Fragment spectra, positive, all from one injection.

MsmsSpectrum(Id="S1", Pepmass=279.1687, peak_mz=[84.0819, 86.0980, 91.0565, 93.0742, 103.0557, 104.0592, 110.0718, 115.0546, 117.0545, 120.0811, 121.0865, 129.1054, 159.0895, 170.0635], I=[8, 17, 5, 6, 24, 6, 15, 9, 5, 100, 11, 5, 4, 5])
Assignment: [M+H]+ of C15H22N2O3; a weak lead is Phenylalanylisoleucine, CCC(C)C(NC(=O)C(N)Cc1ccccc1)C(=O)O or something close to it. tR 3.2 min.
Fragment ions: 120.0811 C8H10N+ (loss of C7H13NO3) | 117.0545 C5H9O3+ (loss of C10H14N2) | 115.0546 C9H7+ (loss of C6H16N2O3)
Structure candidates for C15H22N2O3 [M+H]+, most likely first: Phenylalanylisoleucine, CCC(C)C(NC(=O)C(N)Cc1ccccc1)C(=O)O 13% | H-Phe-Leu-OH, CC(C)CC(NC(=O)C(N)Cc1ccccc1)C(=O)O 5% | none of these 82%

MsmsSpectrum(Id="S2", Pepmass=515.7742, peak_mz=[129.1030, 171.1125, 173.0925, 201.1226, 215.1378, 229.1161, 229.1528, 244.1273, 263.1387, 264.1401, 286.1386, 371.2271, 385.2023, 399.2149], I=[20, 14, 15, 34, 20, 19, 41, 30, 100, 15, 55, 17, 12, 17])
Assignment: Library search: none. No confident formula. Small ions: 129.1030 C6H13N2O+. tR 3.2 min.

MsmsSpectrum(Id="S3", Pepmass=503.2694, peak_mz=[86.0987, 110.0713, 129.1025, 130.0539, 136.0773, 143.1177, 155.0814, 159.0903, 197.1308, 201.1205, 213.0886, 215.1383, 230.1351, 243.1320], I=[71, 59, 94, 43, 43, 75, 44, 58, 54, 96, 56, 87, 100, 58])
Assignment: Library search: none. No confident formula. Small ions: 155.0814 C7H11N2O2+, 129.1025 C6H13N2O+. tR 3.2 min.

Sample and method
Organism: Mus musculus
Mass spectrometer: maXis 4G
Treatment: glycocholic acid gavage
Material: duodenum
Extract: methanol-water (7:3)
Dataset: Bile acids gavage experiment
